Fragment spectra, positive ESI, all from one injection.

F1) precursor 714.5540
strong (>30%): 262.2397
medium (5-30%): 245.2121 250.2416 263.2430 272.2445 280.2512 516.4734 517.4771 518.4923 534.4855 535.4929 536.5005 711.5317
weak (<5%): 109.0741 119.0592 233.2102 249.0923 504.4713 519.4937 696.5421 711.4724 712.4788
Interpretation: Tentative composition C40H76NO9+. It comes off at 7.0 min.

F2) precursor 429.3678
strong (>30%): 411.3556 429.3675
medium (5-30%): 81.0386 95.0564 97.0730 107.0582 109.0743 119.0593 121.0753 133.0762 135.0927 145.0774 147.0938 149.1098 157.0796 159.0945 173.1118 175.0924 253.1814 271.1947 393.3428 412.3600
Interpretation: Mass differences fit H2O to 411.3556. By mass alone: 133.0762 C8H9N2+. No formula scored well. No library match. It comes off at 7.0 min.

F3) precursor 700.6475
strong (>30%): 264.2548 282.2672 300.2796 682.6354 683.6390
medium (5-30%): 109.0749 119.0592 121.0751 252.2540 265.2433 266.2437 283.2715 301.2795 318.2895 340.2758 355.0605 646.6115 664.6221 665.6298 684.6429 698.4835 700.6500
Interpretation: Tentative composition C42H86NO6+. This scan alone may not settle the call. It comes off at 7.2 min.

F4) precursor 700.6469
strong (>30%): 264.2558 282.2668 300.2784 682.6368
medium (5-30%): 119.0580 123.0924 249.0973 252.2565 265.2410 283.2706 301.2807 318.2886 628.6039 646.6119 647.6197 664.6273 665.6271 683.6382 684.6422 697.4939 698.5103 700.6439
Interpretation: Tentative composition C42H86NO6+. This scan alone may not settle the call. It comes off at 7.2 min.

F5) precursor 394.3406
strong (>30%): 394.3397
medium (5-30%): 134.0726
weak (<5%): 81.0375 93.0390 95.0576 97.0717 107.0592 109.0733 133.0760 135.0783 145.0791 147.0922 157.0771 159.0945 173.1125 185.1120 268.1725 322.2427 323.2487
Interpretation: By mass alone: 147.0922 C9H11N2+, 133.0760 C8H9N2+. No formula scored well. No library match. It comes off at 7.3 min.

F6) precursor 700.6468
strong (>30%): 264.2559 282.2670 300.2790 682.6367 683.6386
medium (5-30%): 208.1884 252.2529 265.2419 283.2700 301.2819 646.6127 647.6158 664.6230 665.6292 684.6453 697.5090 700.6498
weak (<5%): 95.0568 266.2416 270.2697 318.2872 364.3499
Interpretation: Tentative composition C42H86NO6+. This scan alone may not settle the call. It comes off at 7.3 min.

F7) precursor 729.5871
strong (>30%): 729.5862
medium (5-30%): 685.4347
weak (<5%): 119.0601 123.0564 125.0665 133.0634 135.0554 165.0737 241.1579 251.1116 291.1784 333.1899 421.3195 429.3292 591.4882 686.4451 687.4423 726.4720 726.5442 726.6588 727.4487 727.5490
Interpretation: By mass alone: 119.0601 C7H7N2+. No formula scored well. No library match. It comes off at 7.6 min.

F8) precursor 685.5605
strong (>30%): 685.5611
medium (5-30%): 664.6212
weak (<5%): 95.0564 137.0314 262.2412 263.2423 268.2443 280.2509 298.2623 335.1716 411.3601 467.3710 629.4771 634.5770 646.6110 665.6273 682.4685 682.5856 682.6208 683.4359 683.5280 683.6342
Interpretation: No formula scored well. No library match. It comes off at 7.6 min.

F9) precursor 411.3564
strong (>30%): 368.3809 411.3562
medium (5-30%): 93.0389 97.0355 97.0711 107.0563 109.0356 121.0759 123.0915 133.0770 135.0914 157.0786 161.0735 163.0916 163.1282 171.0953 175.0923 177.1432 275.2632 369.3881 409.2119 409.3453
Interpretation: By mass alone: 135.0914 C8H11N2+, 123.0915 C7H11N2+, 121.0759 C7H9N2+. No formula scored well. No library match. It comes off at 7.8 min.

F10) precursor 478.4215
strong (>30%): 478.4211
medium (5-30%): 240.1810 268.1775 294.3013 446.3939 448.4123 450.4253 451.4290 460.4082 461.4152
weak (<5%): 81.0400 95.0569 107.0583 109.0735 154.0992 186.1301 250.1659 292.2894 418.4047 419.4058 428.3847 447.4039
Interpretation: Mass differences fit CO to 450.4253, CH4O to 446.3939. No formula scored well. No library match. It comes off at 7.9 min.

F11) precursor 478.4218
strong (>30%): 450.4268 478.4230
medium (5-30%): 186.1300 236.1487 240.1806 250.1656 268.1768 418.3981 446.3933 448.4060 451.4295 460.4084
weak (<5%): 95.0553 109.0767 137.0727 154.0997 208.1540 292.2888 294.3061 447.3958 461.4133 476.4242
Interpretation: Mass differences fit CO to 450.4268. No formula scored well. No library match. It comes off at 7.9 min.

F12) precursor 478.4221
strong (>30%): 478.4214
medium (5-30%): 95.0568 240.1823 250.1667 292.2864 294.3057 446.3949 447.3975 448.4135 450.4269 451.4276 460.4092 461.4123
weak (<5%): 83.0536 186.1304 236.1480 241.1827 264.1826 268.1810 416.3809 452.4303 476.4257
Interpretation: Mass differences fit CO to 450.4269, CH4O to 446.3949. No formula scored well. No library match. It comes off at 7.9 min.

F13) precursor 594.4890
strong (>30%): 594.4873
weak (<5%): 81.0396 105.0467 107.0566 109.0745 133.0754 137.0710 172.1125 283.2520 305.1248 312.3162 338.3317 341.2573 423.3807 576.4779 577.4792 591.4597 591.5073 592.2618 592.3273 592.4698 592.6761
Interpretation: Mass differences fit H2O to 576.4779. By mass alone: 172.1125 C12H14N+, 137.0710 C7H9N2O+. No formula scored well. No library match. It comes off at 7.9 min.

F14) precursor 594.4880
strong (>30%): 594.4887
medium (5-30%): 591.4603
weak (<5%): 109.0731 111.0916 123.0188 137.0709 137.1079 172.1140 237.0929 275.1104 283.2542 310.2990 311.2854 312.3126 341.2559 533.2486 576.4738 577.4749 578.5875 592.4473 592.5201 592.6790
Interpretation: By mass alone: 137.0709 C7H9N2O+, 123.0188 C5H3N2O2+, 111.0916 C6H11N2+. No formula scored well. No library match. It comes off at 8.0 min.

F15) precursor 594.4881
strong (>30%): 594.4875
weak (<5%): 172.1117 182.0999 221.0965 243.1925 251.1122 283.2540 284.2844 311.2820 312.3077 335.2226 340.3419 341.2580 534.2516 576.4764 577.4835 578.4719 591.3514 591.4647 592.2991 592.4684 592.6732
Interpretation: Mass differences fit H2O to 576.4764. By mass alone: 172.1117 C12H14N+. No formula scored well. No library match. It comes off at 8.0 min.

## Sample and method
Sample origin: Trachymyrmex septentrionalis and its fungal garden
Instrument: impact HD
Study design: Extracts of Trachymyrmex septentrionalis fungus gardens were collected on sampling trips in New Jersey (2017) and North Carolina (2019) and profiled by LC-MS/MS. The design is observational, comparing sampling region and garden chamber, with blanks, QC and standards included.
Chamber: bottom
Material: fungus garden
Latitude and longitude as deposited: 34.70 N, 78.62 W
Extract: dichloromethane:methanol 2:1
Dataset: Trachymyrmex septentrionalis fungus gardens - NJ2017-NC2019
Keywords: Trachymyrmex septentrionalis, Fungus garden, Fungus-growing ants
